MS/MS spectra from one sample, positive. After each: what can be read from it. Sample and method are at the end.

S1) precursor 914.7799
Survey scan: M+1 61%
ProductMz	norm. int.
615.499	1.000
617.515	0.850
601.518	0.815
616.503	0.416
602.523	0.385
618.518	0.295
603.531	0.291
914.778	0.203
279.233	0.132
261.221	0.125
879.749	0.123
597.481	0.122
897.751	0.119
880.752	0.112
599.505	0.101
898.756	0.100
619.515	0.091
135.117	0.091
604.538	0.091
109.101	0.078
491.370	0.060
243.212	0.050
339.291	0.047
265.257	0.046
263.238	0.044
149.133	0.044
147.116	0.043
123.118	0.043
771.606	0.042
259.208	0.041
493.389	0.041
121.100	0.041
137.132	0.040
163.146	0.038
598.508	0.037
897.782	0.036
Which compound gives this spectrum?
Ion formula probably C57H104NO7+. Retention time: 450 s. Collision energy 20.
Peak formulas, by exact mass: 109.101 C8H13+ | 123.118 C9H15+ | 135.117 C10H15+ | 149.133 C11H17+ | 243.212 C18H27+ | 259.208 C18H27O+ | 261.221 C18H29O+ | 263.238 C18H31O+ | 279.233 C18H31O2+ | 339.291 C21H39O3+ | 491.370 C37H47+ | 599.505 C39H67O4+ | 601.518 C39H69O4+ | 615.499 C39H67O5+ | 617.515 C39H69O5+ | 879.749 C57H99O6+ | 897.751 C57H101O7+ | 898.756 C56H100NO7+ | 914.778 C57H104NO7+ (precursor)

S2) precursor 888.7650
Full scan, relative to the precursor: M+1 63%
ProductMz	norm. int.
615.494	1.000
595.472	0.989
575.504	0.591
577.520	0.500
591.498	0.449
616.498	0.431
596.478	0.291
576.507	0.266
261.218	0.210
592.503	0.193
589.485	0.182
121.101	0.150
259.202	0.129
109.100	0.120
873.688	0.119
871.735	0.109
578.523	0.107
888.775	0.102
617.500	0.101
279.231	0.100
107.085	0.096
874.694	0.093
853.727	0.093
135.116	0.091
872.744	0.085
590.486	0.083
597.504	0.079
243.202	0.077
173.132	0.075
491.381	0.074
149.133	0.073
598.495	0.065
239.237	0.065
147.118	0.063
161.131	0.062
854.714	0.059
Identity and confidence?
Ion formula probably C55H102NO7+. This scan alone may not settle the call. Retention time: 450 s. Collision energy 20.

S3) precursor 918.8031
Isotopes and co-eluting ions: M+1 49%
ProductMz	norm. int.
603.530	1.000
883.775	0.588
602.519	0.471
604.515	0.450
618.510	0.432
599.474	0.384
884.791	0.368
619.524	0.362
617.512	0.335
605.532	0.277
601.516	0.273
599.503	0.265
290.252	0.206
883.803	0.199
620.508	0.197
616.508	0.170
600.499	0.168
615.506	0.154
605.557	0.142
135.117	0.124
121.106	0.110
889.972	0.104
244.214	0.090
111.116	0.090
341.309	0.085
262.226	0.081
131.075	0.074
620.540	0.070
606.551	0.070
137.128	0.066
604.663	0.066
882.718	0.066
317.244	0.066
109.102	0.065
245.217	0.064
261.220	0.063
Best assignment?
Ion formula probably C57H108NO7+. This scan alone may not settle the call. Estimated probability 0.75. Retention time: 449 s. Collision energy 20.
Peak formulas, by exact mass: 109.102 C8H13+ | 135.117 C10H15+ | 290.252 C19H32NO+ | 602.519 C38H68NO4+ | 604.515 C34H70NO7+ | 605.557 C39H73O4+ | 606.551 C38H72NO4+ | 617.512 C39H69O5+ | 618.510 C38H68NO5+ | 883.775 C57H103O6+

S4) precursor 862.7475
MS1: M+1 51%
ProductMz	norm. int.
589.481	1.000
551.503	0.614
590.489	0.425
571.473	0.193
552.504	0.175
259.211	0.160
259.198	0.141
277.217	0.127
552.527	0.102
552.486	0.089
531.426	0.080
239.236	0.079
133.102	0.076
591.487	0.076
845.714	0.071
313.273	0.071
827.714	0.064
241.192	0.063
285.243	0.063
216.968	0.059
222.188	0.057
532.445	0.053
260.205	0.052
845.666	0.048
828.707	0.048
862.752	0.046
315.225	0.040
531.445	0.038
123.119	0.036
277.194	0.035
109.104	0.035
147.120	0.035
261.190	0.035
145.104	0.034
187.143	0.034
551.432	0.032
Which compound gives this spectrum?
Ion formula probably C53H100NO7+. Retention time: 443 s. Collision energy 20.
Peak formulas, by exact mass: 133.102 C10H13+ | 222.188 C14H24NO+ | 239.236 C16H31O+ | 277.217 C18H29O2+ | 285.243 C17H33O3+ | 313.273 C19H37O3+ | 531.426 C30H59O7+ | 551.503 C35H67O4+ | 589.481 C37H65O5+ | 827.714 C53H95O6+ | 828.707 C52H94NO6+ | 862.752 C53H100NO7+ (precursor)

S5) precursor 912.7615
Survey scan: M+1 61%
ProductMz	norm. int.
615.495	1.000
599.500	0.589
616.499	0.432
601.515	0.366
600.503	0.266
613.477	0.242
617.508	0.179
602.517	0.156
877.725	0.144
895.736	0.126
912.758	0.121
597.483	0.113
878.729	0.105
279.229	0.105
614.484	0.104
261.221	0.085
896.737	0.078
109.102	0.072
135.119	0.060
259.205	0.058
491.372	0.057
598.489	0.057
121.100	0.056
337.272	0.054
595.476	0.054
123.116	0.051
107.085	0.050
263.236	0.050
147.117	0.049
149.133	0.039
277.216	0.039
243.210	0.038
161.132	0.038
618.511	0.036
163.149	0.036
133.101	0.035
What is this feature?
Ion formula C57H102NO7+; adduct and structure open. Retention time: 432 s. Collision energy 20.

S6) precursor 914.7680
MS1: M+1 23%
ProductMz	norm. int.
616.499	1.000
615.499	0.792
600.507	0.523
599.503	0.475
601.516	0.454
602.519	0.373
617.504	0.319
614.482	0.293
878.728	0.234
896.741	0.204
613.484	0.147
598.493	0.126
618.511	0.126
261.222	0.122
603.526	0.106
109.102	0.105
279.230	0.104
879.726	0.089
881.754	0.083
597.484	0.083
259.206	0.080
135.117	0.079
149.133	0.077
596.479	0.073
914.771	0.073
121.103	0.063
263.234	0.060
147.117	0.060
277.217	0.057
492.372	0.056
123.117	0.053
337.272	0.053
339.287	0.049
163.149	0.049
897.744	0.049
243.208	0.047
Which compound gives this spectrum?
Ion formula C57H102NO7+; adduct and structure open. Class: Glycerolipids. The selected precursor is its M+2 isotope peak. Estimated probability 0.93. Retention time: 433 s. Collision energy 20.

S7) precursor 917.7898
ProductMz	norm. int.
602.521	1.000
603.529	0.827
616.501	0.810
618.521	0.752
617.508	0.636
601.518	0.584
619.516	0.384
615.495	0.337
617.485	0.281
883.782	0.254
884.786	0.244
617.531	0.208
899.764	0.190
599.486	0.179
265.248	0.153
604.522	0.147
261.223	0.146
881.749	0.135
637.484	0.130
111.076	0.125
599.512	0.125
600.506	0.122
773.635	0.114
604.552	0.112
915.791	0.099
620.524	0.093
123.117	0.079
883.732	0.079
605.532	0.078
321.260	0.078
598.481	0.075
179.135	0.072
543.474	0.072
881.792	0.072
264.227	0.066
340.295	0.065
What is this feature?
Ion formula probably C57H106NO7+. The selected precursor is its M+1 isotope peak. Estimated probability 0.69. Retention time: 450 s. Collision energy 20.

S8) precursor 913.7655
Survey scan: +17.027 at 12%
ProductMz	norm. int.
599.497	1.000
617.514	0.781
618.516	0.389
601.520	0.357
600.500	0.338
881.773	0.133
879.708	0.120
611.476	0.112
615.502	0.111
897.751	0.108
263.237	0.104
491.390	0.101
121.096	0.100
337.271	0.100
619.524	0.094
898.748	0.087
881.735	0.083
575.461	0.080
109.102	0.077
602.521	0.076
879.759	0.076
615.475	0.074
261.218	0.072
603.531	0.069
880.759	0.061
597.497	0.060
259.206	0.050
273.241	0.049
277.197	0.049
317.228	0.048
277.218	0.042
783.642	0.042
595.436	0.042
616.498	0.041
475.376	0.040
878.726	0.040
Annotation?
Ion formula C57H102NO7+; adduct and structure open. Class: Glycerolipids. The selected precursor is its M+1 isotope peak. Estimated probability 0.95. Retention time: 443 s. Collision energy 20.

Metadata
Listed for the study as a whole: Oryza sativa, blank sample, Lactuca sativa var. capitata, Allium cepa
Instrument: Waters Xevo G2 Q-Tof
This injection: strain: B01167; biomaterial provider: National BioResource Project; organism: Glycine soja; tissue: seed
Study: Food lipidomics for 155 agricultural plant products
